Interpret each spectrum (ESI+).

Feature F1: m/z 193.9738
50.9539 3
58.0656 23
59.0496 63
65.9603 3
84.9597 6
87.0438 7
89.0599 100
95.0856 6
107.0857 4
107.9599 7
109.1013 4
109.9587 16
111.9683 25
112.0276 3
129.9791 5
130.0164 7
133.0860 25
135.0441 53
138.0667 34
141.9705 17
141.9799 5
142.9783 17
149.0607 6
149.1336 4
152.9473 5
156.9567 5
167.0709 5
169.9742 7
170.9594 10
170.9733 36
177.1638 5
Unassigned. Observed at 1.9 min.

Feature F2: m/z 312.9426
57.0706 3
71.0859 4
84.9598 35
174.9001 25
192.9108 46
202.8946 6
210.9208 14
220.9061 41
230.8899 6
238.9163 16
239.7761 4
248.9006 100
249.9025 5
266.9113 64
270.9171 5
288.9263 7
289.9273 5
Likely inorganic or metal-containing ion. (p = 0.80). Observed at 1.9 min.

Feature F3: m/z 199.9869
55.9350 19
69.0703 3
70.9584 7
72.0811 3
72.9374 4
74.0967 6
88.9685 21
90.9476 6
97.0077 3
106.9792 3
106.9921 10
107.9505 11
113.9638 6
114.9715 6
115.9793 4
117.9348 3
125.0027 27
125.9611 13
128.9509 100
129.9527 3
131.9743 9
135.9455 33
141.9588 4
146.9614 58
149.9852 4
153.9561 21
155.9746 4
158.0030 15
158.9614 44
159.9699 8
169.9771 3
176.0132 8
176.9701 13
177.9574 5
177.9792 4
Likely inorganic or metal-containing ion. (p = 0.80). Observed at 2.0 min.

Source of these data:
Acquired on: Q Exactive
Sample metadata: material: water; run type: medium control
Title: ONR RatStudy
Tags: Sleep Deprivation
